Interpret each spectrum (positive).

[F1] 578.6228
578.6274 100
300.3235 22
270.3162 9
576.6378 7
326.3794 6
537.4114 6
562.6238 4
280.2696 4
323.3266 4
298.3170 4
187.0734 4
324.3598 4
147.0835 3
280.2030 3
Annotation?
Ion formula probably C39H80NO+. This scan alone may not settle the call. RT 604 s.

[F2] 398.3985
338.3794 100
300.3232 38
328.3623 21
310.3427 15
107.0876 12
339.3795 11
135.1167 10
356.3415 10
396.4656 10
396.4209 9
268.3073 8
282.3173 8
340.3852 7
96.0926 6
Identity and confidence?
Precursor loses C2H4O2 to 338.3794. Composition C25H52NO2+; not identified further. RT 604 s.

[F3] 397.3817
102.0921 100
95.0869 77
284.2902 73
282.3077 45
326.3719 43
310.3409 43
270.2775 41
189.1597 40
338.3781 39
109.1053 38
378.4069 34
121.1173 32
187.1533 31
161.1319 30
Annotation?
Ion formula probably C29H49+. This scan alone may not settle the call. RT 609 s.

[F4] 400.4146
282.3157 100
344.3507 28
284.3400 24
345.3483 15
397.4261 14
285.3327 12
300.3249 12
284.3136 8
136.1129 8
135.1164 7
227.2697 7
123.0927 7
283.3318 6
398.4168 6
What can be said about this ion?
Composition C25H54NO2+; not identified further. RT 627 s.

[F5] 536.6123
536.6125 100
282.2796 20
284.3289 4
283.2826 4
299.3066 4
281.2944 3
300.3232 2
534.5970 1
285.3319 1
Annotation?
Ion formula probably C37H78N+. RT 627 s.

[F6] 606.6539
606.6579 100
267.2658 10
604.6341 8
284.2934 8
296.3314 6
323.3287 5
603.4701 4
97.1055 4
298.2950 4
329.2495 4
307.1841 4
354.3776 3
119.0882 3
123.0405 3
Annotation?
Formula: undetermined. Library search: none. RT 636 s.

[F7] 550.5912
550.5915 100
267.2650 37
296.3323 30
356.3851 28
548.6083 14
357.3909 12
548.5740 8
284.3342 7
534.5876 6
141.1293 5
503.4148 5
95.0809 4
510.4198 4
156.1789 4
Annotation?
Ion formula probably C37H76NO+. RT 636 s.

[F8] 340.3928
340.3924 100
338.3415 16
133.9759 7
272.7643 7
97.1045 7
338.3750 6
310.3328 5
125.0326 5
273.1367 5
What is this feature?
Composition C23H50N+; not identified further. This scan alone may not settle the call. RT 646 s.

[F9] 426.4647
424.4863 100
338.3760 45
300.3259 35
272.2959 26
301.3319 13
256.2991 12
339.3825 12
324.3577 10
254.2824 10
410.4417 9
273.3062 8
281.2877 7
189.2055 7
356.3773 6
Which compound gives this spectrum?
Ion formula probably C28H60NO+. This scan alone may not settle the call. RT 651 s.

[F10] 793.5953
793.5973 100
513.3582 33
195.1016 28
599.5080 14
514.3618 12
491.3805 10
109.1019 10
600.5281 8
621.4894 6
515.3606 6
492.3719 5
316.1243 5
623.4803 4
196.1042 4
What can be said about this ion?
C48H82NaO7+; most likely C48H82O7 as [M+Na]+. No structure assigned. RT 654 s.

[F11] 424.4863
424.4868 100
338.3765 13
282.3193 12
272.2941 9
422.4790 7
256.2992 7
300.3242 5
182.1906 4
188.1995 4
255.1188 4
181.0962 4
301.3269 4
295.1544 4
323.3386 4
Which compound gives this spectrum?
Ion formula probably C29H62N+. RT 669 s.

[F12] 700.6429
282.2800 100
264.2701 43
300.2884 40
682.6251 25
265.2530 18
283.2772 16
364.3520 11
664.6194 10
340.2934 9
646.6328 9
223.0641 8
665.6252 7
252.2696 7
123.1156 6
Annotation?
C42H86NO6+; most likely C42H85NO6 as [M+H]+. No structure assigned. RT 691 s.

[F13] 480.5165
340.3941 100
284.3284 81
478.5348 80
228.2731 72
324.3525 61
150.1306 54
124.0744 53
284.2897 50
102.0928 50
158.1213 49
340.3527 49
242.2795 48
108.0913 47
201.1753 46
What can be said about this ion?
Ion formula probably C32H66NO+. This scan alone may not settle the call. RT 694 s.

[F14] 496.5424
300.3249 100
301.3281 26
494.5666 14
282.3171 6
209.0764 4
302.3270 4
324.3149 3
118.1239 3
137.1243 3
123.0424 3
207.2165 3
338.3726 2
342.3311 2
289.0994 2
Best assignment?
Composition C33H70NO+; not identified further. This scan alone may not settle the call. RT 703 s.

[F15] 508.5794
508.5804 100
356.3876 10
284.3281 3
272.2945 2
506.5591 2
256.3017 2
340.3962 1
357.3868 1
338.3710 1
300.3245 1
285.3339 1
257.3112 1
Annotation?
Ion formula probably C35H74N+. This scan alone may not settle the call. RT 719 s.

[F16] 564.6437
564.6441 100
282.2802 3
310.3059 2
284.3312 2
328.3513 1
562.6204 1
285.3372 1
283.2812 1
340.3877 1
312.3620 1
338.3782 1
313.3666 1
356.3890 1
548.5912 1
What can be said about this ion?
Ion formula probably C39H82N+. This scan alone may not settle the call. RT 719 s.

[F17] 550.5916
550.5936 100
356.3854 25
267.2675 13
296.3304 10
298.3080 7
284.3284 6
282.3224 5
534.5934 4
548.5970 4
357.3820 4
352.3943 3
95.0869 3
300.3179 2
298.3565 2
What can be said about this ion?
Ion formula probably C37H76NO+. RT 724 s.

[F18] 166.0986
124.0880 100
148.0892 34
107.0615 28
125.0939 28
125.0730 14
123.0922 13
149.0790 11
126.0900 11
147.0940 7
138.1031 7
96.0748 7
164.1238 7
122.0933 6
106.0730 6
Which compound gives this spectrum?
Precursor loses H2O to 148.0892, C2H2O to 124.0880. Ion formula probably C8H12N3O+. RT 733 s.
Candidates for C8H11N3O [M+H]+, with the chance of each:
N-(4,6-dimethylpyrimidin-2-yl)acetamide, CC(=O)Nc1nc(C)cc(C)n1 0.19
something else 0.81

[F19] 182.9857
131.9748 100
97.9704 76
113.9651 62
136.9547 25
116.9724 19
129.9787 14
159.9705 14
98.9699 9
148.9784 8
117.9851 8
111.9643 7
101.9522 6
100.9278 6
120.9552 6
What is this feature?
Likely inorganic or metal-containing ion. RT 757 s.

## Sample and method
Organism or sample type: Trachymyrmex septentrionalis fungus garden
MS platform: maXis
Extract: dichloromethane:methanol 2:1
Material: fungus garden
Method: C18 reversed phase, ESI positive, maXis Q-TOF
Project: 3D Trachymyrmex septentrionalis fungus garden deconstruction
Keywords: Trachymyrmex septentrionalis, Fungus garden
